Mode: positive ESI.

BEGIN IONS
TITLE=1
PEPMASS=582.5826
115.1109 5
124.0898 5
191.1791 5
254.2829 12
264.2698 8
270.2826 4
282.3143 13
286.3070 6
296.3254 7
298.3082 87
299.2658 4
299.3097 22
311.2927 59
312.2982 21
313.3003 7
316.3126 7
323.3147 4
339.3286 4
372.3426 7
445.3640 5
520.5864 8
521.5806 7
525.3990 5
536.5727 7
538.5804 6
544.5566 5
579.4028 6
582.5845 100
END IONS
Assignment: Formula candidates: C37H76NO3+ (46% of fragment height). RT 699 s.

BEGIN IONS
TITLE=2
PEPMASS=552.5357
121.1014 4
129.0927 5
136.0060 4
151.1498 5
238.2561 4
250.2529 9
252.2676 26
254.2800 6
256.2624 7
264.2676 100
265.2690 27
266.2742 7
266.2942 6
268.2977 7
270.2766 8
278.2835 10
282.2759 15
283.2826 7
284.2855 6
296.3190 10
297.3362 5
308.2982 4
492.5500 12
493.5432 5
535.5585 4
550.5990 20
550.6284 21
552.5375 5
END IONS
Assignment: C35H70NO3+; most likely C35H69NO3 as [M+H]+. No structure assigned. A better scan would help confirm this. RT 705 s.
Annotated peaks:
121.1014: C9H13+
250.2529: C17H32N+
252.2676: C17H34N+
256.2624: C16H34NO+
264.2676: C18H34N+
268.2977: C18H38N+
270.2766: C17H36NO+
278.2835: C19H36N+
552.5375: precursor

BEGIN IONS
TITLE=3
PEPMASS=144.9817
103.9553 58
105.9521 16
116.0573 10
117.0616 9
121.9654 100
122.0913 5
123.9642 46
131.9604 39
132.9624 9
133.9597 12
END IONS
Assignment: Likely inorganic or metal-containing ion. RT 709 s.

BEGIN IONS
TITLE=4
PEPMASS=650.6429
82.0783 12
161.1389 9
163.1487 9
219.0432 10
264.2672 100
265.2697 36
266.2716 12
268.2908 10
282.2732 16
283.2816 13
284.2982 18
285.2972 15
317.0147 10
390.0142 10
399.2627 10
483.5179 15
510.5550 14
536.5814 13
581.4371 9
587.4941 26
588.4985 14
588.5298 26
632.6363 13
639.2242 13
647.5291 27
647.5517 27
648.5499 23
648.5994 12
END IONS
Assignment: C42H84NO3+; most likely C42H83NO3 as [M+H]+. No structure assigned. Some main peaks are unassigned, so the spectrum may be mixed. RT 718 s.

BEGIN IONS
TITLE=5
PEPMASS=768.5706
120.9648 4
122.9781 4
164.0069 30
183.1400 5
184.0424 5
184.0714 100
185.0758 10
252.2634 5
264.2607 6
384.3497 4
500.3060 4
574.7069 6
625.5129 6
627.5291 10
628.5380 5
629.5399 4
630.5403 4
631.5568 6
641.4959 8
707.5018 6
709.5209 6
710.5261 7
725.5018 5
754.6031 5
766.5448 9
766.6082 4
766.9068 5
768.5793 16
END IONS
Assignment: Tentative composition C40H83NO10P+. RT 726 s.
Annotated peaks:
184.0714: C5H15NO4P+
625.5129: C34H74O7P+
628.5380: C37H75NO4P+
710.5261: C37H77NO9P+
768.5793: precursor

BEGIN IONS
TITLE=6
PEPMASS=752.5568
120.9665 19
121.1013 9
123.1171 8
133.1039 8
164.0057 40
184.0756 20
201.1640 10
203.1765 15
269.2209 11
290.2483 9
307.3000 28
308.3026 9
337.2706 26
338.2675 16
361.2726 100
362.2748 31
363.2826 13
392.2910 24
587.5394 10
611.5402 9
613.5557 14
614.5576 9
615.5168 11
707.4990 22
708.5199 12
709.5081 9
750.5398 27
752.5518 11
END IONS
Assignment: Tentative composition C43H79NO7P+. RT 727 s.
Annotated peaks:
121.1013: C9H13+
123.1171: C9H15+
184.0756: C12H10NO+
201.1640: C15H21+
290.2483: C19H32NO+
307.3000: C21H39O+
337.2706: C21H37O3+
338.2675: C20H36NO3+
361.2726: C23H37O3+
587.5394: C39H71O3+
611.5402: C41H71O3+
613.5557: C41H73O3+
707.4990: C41H72O7P+
752.5518: precursor

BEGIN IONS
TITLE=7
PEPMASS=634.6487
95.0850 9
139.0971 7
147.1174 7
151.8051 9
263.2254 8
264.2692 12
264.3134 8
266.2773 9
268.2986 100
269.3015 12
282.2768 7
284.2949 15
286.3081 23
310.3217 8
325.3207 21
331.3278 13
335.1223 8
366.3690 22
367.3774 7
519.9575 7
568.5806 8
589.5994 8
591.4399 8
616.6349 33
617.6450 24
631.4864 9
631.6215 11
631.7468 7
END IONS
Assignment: Tentative composition C42H84NO2+. RT 737 s.
Annotated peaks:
95.0850: C7H11+
147.1174: C11H15+
264.2692: C18H34N+
268.2986: C18H38N+
282.2768: C18H36NO+
284.2949: C18H38NO+
286.3081: C18H40NO+
366.3690: C24H48NO+
568.5806: C40H74N+
616.6349: C42H82NO+

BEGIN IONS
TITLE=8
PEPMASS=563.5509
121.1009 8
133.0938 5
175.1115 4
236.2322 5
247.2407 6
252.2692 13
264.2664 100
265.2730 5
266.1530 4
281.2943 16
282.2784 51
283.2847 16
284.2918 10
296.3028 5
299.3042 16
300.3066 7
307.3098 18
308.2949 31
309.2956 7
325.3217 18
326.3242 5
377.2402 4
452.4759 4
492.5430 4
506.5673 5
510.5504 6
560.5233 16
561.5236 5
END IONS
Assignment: Tentative composition C36H71N2O2+. RT 740 s.
Annotated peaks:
121.1009: C9H13+
247.2407: C18H31+
252.2692: C17H34N+
264.2664: C18H34N+
281.2943: C18H37N2+
282.2784: C18H36NO+
284.2918: C18H38NO+
299.3042: C18H39N2O+
307.3098: C20H39N2+
308.2949: C20H38NO+
325.3217: C20H41N2O+

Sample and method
Sample origin: Homo sapiens
Acquired on: maXis
Clinical group: cystic fibrosis
Dose: pH 5
Material: cystic fibrosis sputum
Treatment: culture in medium at set pH
Study: WinCF pH Experiment Dec 2015
